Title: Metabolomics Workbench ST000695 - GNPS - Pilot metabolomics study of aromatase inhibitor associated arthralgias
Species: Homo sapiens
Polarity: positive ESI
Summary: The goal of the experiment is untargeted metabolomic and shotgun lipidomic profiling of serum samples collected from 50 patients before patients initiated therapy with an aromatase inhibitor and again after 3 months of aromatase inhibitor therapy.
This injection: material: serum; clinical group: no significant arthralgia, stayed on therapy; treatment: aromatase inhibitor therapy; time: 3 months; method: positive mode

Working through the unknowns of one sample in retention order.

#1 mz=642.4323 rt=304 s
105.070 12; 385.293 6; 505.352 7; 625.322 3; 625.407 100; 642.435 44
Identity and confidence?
Best ion formula, uncertain: C38H60NO7+.
Peak assignments: 642.435 = C38H60NO7+ (precursor) | 625.407 = C38H57O7+ loss of NH3 | 505.352 = C30H49O6+ | 385.293 = C22H41O5+ | 105.070 = C8H9+
Chance of each structure for C38H56O7 [M+NH4]+: 0.10 CCCCCCCCCCCCCCCC(=O)OCC(O)C1OC(c2ccc(C)cc2)OC2COC(c3ccc(C)cc3)OC21 (in silico) | 0.90 not listed

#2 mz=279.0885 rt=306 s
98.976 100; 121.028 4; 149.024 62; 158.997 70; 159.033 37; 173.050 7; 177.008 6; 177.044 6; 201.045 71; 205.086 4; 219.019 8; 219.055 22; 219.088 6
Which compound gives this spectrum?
Likely metal adduct ion.

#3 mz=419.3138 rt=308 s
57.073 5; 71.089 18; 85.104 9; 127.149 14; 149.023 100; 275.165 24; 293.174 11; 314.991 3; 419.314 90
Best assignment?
Tentatively Diisononyl phthalate, CC(C)CCCCCCOC(=O)c1ccccc1C(=O)OCCCCCCC(C)C or a related isomer (C26H42O4, [M+H]+). This spectrum alone may not be enough to confirm it.
Peak assignments: 419.314 = C26H43O4+ (precursor) | 293.174 = C17H25O4+ | 275.165 = C17H23O3+ | 149.023 = C8H5O3+ | 127.149 = C9H19+
Chance of each structure for C26H42O4 [M+H]+: 0.40 Diisononyl phthalate, CC(C)CCCCCCOC(=O)c1ccccc1C(=O)OCCCCCCC(C)C | 0.06 Bis(3,5,5-trimethylhexyl) phthalate, CC(CCOC(=O)c1ccccc1C(=O)OCCC(C)CC(C)(C)C)CC(C)(C)C | 0.54 not listed

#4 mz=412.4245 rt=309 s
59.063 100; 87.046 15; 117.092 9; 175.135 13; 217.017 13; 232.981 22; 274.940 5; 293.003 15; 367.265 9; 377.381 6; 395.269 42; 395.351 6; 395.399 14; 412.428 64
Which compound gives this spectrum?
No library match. No formula scored well. Precursor loses NH3 to 395.399. Low-mass fragments fit 87.046 C4H7O2+.

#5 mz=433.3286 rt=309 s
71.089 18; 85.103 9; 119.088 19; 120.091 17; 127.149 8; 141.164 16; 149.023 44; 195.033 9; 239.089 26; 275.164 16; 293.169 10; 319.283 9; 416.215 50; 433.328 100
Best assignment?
Ion formula C27H45O4+; adduct and structure open. This scan alone may not settle the call.

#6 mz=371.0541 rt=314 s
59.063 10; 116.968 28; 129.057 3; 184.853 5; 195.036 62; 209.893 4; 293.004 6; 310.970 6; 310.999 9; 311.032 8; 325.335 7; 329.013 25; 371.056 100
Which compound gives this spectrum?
Likely metal adduct ion. This scan alone may not settle the call.

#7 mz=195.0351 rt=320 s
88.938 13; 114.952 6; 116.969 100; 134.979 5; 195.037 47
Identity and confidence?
Likely inorganic or metal-containing ion.

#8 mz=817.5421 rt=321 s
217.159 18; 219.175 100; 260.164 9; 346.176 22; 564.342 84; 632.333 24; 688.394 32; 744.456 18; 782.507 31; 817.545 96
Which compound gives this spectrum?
Ion C48H73N4O7+, likely [M+NH4]+ of C48H69N3O7; structure open.
Peak assignments: 817.545 = C48H73N4O7+ (precursor) | 782.507 = C48H68N3O6+ loss of H2O + NH3 | 744.456 = C44H62N3O7+ loss of C4H11N | 688.394 = C40H54N3O7+ | 632.333 = C36H46N3O7+ | 564.342 = C33H46N3O5+ | 346.176 = C18H24N3O4+ | 260.164 = C16H22NO2+ | 219.175 = C15H23O+ | 217.159 = C15H21O+
Chance of each structure for C48H69N3O7 [M+NH4]+: 0.12 CC(C)(C)c1cc(Cn2c(=O)n(Cc3cc(C(C)(C)C)c(O)c(C(C)(C)C)c3)c(=O)n(C(O)c3cc(C(C)(C)C)c(O)c(C(C)(C)C)c3)c2=O)cc(C(C)(C)C)c1O (in silico) | 0.04 CC(C)(C)c1cc(Cn2c(=O)n(Cc3cc(C(C)(C)C)c(O)c(C(C)(C)C)c3)c(=O)n(Cc3cc(C(C)(C)C)c(O)c(C(C)(C)CO)c3)c2=O)cc(C(C)(C)C)c1O (in silico) | 0.84 not listed
